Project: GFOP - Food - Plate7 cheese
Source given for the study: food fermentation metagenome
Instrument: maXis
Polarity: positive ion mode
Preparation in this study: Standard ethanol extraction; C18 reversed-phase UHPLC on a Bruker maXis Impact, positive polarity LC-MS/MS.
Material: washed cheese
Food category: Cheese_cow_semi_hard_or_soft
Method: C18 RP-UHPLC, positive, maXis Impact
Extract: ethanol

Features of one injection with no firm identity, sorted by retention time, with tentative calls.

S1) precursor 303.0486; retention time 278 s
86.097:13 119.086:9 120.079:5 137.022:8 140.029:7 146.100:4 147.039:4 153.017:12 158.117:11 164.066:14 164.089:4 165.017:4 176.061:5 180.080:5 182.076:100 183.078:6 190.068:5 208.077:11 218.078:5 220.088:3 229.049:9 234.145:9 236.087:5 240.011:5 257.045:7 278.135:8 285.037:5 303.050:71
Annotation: Low-mass fragments fit 119.086 C9H11+, 86.097 C5H12N+. Ranked ion formulas (unconfirmed): C9H12N4O6P+ (score 0.23, explains 70%). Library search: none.

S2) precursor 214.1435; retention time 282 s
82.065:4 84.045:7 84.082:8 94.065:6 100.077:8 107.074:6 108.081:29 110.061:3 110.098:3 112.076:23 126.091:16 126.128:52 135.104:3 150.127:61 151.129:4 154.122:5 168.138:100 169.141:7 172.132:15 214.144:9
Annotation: Precursor loses C2H2O to 172.132, CH2O2 to 168.138, CH2O2 + H2O to 150.127. Peaks explained: 168.138 C10H18NO+, 150.127 C10H16N+, 126.128 C8H16N+, 108.081 C7H10N+. Tentatively 4-methyl-2-[[(Z)-4-oxopent-2-en-2-yl]amino]pentanoic acid, CC(=O)C=C(C)NC(CC(C)C)C(=O)O or a related isomer (C11H19NO3, [M+H]+). Confidence 0.52.
Structure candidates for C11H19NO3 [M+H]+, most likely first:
- 4-methyl-2-[[(Z)-4-oxopent-2-en-2-yl]amino]pentanoic acid, CC(=O)C=C(C)NC(CC(C)C)C(=O)O: 0.52
- 2-acetamido-3-propylhex-2-enoic acid, CCCC(CCC)=C(NC(C)=O)C(=O)O: 0.06
- N-methyl-N-[(3R)-5-methyl-2-oxohexan-3-yl]-2-oxopropanamide, CC(=O)C(=O)N(C)C(CC(C)C)C(C)=O: 0.04
- other: 0.38

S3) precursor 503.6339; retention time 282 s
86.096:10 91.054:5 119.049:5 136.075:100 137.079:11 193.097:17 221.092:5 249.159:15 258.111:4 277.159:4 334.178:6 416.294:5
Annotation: Low-mass fragments fit 91.054 C7H7+, 86.096 C5H12N+. No formula scored well. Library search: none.

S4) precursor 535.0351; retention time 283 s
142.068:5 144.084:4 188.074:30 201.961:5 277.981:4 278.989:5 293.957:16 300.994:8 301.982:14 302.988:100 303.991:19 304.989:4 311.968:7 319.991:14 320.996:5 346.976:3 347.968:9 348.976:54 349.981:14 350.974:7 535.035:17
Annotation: Ranked ion formulas (unconfirmed): C14H19N2O18S+ (score 0.12, explains 100%). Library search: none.

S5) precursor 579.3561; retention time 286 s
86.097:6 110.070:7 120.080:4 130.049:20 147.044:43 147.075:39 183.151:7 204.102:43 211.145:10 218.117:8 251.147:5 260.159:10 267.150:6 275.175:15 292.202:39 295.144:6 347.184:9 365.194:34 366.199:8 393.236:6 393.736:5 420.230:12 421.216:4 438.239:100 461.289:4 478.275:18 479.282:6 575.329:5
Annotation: Low-mass fragments fit 147.075 C5H11N2O3+, 130.049 C5H8NO3+, 86.097 C5H12N+. No formula scored well. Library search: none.

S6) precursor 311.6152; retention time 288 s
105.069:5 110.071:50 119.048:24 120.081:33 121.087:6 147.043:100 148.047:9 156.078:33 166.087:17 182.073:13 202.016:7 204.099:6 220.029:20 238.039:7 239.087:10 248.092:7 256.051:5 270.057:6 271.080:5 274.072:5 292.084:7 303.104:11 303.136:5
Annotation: No formula scored well. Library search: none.

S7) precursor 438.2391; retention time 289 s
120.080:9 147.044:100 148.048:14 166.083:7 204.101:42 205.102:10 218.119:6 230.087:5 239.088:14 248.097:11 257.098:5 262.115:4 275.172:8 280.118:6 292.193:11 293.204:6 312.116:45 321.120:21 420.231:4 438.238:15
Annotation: Fragment formulas: 204.101 C12H14NO2+, 147.044 C9H7O2+. Tentatively Dicoumaroyl Spermidine, O=C(C=Cc1ccc(O)cc1)NCCCCNCCCNC(=O)C=Cc1ccc(O)cc1 (C25H31N3O4, [M+H]+). Confidence 0.56.
Structure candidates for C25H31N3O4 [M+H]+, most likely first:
- Dicoumaroyl Spermidine, O=C(C=Cc1ccc(O)cc1)NCCCCNCCCNC(=O)C=Cc1ccc(O)cc1: 0.56
- O=C1CC(c2ccc(O)cc2)NCCCN(C(=O)C=Cc2ccc(O)cc2)CCCCN1: 0.22
- other: 0.22

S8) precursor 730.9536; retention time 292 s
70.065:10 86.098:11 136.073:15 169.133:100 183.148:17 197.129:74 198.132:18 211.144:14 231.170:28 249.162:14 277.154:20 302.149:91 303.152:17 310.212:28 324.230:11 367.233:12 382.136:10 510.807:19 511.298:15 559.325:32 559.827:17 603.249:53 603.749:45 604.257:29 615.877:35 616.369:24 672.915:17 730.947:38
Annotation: Low-mass fragments fit 70.065 C4H8N+. No formula scored well. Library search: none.
